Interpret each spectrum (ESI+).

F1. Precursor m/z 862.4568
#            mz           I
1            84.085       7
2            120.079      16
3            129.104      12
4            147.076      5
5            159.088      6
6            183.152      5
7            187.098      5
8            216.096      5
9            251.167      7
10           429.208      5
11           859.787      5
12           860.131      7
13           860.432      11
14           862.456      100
Best ion formula, uncertain: C38H72NO20+. This ion alone may not settle the call. Eluted at 5.6 min.

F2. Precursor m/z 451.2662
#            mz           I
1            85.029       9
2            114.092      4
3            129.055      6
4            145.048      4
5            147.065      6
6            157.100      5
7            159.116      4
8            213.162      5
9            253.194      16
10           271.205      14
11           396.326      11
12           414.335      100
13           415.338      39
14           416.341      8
Losses from the precursor: C6H12O6 to 271.205. Low-mass fragments fit 85.029 C4H5O2+. Eluted at 5.7 min.

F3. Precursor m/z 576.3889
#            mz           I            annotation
1            114.092      2            C6H12NO+
2            126.128      3            C8H16N+
3            133.101      2            C10H13+
4            145.050      3            C6H9O4+
5            147.115      2
6            157.100      5
7            159.115      2
8            225.164      2            C17H21+
9            253.194      14           C19H25+
10           254.197      3
11           271.204      5            C19H27O+
12           558.378      9            C33H52NO6+
13           559.378      4
14           576.388      100          C33H54NO7+ (precursor)
Best ion formula, uncertain: C33H54NO7+. Estimated probability 0.69. Eluted at 5.7 min.
Candidates for C33H53NO7 [M+H]+, with the chance of each: 3beta-{O-glucopyranosyloxy}-22alphaN-spirosol-5-ene, CC1CCC2(NC1)OC1CC3C4CC=C5CC(OC6OC(CO)C(O)C(O)C6O)CCC5(C)C4CCC3(C)C1C2C (0.50); not listed (0.50)

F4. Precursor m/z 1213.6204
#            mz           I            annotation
1            129.054      19           C6H9O3+
2            145.050      26           C6H9O4+
3            147.066      31           C6H11O4+
4            163.061      30           C6H11O5+
5            253.193      20
6            255.213      21           C19H27+
7            309.116      43           C12H21O9+
8            325.109      23           C19H17O5+
9            383.331      100          C27H43O+
10           401.343      54           C27H45O2+
11           402.343      18
12           545.378      41
13           868.504      50
14           869.502      31           C38H77O21+
Likely formula C57H96O27 ([M+H]+, ion C57H97O27+). Likely class: Steroids and steroid derivatives. Estimated probability 0.74. Eluted at 5.7 min.
Candidates for C57H96O27 [M+H]+, with the chance of each: COC1(CCC(C)COC2OC(CO)C(O)C(O)C2O)OC2CC3C4CCC5CC(OC6OC(COC7OC(C)C(O)C(O)C7O)C(OC7OCC(O)C(O)C7O)C(O)C6OC6OC(CO)C(O)C(O)C6O)CCC5(C)C4CCC3(C)C2C1C (0.39); COC1(CCC(C)COC2OC(CO)C(O)C(O)C2O)OC2CC3C4CCC5CC(OC6OC(CO)C(OC7OC(CO)C(O)C(OC8OCC(O)C(O)C8O)C7O)C(O)C6OC6OC(C)C(O)C(O)C6O)CCC5(C)C4CCC3(C)C2C1C (0.12); CCC1C(OC2(C)OCC(C)CC2O)CC2C3CCC4CC(OC5OC(CO)C(OC6OC(CO)C(O)C(OC7OCC(O)C(O)C7O)C6OC6OC(CO)C(O)C(OC7OC(C)C(O)C(O)C7O)C6O)C(O)C5O)CCC4(C)C3CCC12C (0.10); COC1(CCC(C)COC2OC(CO)C(O)C(O)C2O)OC2CC3C4CCC5CC(OC6OC(COC7OCC(O)C(O)C7O)C(OC7OC(C)C(O)C(O)C7O)C(O)C6OC6OC(CO)C(O)C(O)C6O)CCC5(C)C4CCC3(C)C2C1C (0.08); CC1OC(OCC2OC(OC3CCC4(C)C(CCC5C4CCC4(C)C5CC5OC(O)(CCC(C)(C)COC6OC(CO)C(O)C(O)C6O)C(C)C54)C3)C(OC3OC(CO)C(O)C(O)C3O)C(O)C2OC2OCC(O)C(O)C2O)C(O)C(O)C1O (0.05); not listed (0.26)

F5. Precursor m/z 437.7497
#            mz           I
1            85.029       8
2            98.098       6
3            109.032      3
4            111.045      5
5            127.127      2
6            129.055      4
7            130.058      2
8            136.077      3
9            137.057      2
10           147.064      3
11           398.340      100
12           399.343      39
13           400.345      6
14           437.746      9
Low-mass fragments fit 98.098 C6H12N+, 85.029 C4H5O2+. Eluted at 5.9 min.

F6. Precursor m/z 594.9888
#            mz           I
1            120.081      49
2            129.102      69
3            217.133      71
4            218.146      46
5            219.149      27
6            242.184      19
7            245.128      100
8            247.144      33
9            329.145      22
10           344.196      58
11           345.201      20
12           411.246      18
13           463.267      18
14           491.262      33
No annotation. Eluted at 5.9 min.

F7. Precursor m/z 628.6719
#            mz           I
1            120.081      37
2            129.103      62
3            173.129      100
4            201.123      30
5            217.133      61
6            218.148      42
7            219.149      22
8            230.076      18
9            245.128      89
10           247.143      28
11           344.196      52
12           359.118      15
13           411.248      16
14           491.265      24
Low-mass fragments fit 120.081 C8H10N+. Often a marker: 120.081 (phenylalanine immonium); isomers are possible. Eluted at 6.0 min.

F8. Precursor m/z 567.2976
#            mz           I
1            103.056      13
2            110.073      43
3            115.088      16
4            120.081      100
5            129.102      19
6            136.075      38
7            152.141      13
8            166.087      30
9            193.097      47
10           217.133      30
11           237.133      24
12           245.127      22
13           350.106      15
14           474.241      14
Low-mass fragments fit 115.088 C5H11N2O+. Eluted at 6.0 min.

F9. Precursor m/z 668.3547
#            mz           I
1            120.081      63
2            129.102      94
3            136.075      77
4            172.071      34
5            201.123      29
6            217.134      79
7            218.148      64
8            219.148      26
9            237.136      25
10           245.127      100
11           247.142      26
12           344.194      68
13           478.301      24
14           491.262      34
Low-mass fragments fit 120.081 C8H10N+. Often a marker: 120.081 (phenylalanine immonium); isomers are possible. Eluted at 6.1 min.

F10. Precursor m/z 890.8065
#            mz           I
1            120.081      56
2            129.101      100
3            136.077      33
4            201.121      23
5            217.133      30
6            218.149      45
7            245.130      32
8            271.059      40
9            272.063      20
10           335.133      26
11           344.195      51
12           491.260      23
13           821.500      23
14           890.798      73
Low-mass fragments fit 120.081 C8H10N+. Often a marker: 120.081 (phenylalanine immonium); isomers are possible. Eluted at 6.1 min.

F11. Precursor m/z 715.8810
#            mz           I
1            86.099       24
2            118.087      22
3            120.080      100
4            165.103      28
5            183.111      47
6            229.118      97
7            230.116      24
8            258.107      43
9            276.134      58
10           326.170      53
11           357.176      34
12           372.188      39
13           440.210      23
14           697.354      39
Low-mass fragments fit 118.087 C5H12NO2+. Eluted at 6.1 min.

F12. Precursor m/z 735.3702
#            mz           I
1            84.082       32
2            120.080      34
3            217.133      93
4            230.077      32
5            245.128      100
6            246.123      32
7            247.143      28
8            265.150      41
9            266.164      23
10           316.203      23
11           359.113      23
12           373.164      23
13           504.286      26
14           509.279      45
Low-mass fragments fit 84.082 C5H10N+. Often a marker: 84.082 (lysine or pipecolate immonium); isomers are possible. Eluted at 6.2 min.

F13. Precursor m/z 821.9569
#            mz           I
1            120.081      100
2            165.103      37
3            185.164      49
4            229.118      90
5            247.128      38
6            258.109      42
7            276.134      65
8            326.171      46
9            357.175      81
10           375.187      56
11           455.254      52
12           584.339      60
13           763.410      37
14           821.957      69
Low-mass fragments fit 120.081 C8H10N+. Often a marker: 120.081 (phenylalanine immonium); isomers are possible. Eluted at 6.3 min.

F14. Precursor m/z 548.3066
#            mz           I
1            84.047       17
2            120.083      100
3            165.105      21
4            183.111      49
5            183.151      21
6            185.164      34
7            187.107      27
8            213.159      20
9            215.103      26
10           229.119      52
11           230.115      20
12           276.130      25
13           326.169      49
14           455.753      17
Unassigned. Eluted at 6.3 min.

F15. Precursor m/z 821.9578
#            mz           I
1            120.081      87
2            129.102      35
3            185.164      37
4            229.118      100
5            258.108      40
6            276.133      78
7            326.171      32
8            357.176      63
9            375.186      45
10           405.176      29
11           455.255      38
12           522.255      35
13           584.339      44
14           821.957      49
Low-mass fragments fit 120.081 C8H10N+. Often a marker: 120.081 (phenylalanine immonium); isomers are possible. Eluted at 6.3 min.

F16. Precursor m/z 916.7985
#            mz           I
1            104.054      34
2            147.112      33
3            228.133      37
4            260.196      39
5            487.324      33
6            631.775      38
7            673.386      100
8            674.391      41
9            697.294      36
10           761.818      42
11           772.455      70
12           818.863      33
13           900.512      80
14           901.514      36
Low-mass fragments fit 147.112 C6H15N2O2+. Eluted at 6.4 min.

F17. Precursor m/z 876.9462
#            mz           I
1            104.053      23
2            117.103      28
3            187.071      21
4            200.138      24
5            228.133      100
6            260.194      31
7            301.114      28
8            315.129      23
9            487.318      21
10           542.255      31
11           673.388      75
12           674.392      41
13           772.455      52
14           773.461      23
Low-mass fragments fit 117.103 C5H13N2O+. Eluted at 6.5 min.

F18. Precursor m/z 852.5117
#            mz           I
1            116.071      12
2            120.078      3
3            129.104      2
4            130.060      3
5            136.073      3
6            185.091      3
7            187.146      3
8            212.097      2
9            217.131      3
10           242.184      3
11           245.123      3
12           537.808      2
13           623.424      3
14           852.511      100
Low-mass fragments fit 116.071 C5H10NO2+. Eluted at 6.5 min.

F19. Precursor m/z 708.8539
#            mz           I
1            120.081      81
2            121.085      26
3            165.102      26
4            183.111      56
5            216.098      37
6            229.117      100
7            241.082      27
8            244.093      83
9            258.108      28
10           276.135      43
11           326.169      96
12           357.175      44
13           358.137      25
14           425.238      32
Low-mass fragments fit 120.081 C8H10N+. Often a marker: 120.081 (phenylalanine immonium); isomers are possible. Eluted at 6.5 min.

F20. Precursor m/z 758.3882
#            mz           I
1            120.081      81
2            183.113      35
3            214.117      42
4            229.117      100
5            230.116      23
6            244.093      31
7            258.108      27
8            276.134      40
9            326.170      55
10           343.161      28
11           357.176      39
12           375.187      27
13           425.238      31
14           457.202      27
Low-mass fragments fit 120.081 C8H10N+. Often a marker: 120.081 (phenylalanine immonium); isomers are possible. Eluted at 6.6 min.

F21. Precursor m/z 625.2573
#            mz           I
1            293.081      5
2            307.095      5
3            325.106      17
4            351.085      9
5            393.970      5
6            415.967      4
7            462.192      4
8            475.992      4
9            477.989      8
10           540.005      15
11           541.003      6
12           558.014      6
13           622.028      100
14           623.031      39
The ion is C36H37N2O8+. Much of the strong signal is not assigned to this ion. Eluted at 6.9 min.

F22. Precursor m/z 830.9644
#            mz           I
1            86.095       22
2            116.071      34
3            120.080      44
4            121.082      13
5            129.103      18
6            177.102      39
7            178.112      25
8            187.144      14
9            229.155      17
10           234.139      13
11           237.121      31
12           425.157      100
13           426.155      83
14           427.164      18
Low-mass fragments fit 116.071 C5H10NO2+, 86.095 C5H12N+. Often a marker: 86.095 (leucine or isoleucine immonium); isomers are possible. Eluted at 7.1 min.

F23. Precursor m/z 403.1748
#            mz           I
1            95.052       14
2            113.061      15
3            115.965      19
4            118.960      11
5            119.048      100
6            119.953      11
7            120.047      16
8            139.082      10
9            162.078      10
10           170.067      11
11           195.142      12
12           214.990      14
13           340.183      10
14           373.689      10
Best ion formula, uncertain: C22H27O7+. This scan alone may not settle the call. Much of the strong signal is not assigned to this ion. Eluted at 7.2 min.

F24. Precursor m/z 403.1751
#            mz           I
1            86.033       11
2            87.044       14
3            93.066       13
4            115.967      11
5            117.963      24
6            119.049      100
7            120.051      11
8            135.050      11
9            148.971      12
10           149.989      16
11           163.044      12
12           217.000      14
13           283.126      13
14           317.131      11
Best ion formula, uncertain: C22H27O7+. This scan alone may not settle the call. Much of the strong signal is not assigned to this ion. Eluted at 7.2 min.

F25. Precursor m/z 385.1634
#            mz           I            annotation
1            83.051       9
2            91.056       9            C7H7+
3            95.053       7
4            105.069      15           C8H9+
5            111.043      8            C6H7O2+
6            119.050      100          C8H7O+
7            120.051      11
8            121.061      10
9            149.015      8
10           158.907      8
11           186.990      7
12           191.066      7
13           207.099      8
14           263.085      7
Best ion formula, uncertain: C22H25O6+. This scan alone may not settle the call. Estimated probability 0.78. Eluted at 8.3 min.
Candidates for C22H24O6 [M+H]+, with the chance of each: Cc1ccc(OCOC2COC3C(OC(=O)c4ccc(C)cc4)COC23)cc1 (0.10); C=C(C)C=CC(=C)C(=O)OC1COC2C(OC(=O)c3ccc(C)cc3)COC12 (0.03); not listed (0.87)

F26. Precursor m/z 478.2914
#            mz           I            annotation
1            98.981       6
2            119.050      8            C8H7O+
3            140.104      5
4            208.173      5
5            222.189      10
6            304.863      5
7            306.279      100          C20H36NO+
8            307.282      28
9            315.113      5
10           335.254      9
11           337.201      7
12           337.270      15
13           338.279      11
14           359.882      5
Likely formula C23H44NO7P ([M+H]+, ion C23H45NO7P+). Likely class: Glycerophospholipids. Estimated probability 0.77. Eluted at 8.3 min.
Candidates for C23H44NO7P [M+H]+, with the chance of each: GP-NAE 18:2, CCCCCC=CCC=CCCCCCCCC(=O)NCCOP(=O)(O)OCC(O)CO (0.30); CCCCCC=CCC=CCCCCCCCC(=O)C(CN)OP(=O)(O)OCC(O)CO (0.06); not listed (0.64)

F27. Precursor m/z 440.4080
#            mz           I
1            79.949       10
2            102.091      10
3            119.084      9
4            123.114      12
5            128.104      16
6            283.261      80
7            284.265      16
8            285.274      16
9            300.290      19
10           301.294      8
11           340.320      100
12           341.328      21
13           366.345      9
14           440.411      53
The ion is C27H54NO3+. This scan alone may not settle the call. Eluted at 9.5 min.

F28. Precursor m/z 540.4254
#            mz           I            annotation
1            84.082       2
2            95.089       3
3            102.093      8            C5H12NO+
4            123.118      12           C9H15+
5            128.106      3
6            283.263      37           C18H35O2+
7            284.265      7
8            300.289      5            C18H38NO2+
9            340.320      100          C21H42NO2+
10           341.323      29
11           342.328      4
12           366.336      8            C23H44NO2+
13           367.334      3
14           540.425      25           C31H58NO6+ (precursor)
Likely formula C31H57NO6 ([M+H]+, ion C31H58NO6+). Likely class: Fatty Acyls. Estimated probability 0.81. Eluted at 9.7 min.
Candidates for C31H57NO6 [M+H]+, with the chance of each: CCCCCCCCCCCCCCCC(=O)OCCN1C(C)(C)CC(OC(=O)CCC(=O)O)CC1(C)C (in silico) (0.23); not listed (0.77)

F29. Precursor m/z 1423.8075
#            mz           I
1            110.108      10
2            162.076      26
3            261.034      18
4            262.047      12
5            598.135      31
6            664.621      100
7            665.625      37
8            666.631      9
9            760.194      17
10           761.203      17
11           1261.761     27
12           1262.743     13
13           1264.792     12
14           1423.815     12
Losses from the precursor: C6H10O5 to 1261.761. Eluted at 9.7 min.

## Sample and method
Species: Solanum tuberosum
Instrument: maXis Impact
Flesh color: Red
Method: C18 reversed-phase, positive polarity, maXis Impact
Material: potato tuber
Treatment: Microwaved
Strain: Mountain Rose
Project: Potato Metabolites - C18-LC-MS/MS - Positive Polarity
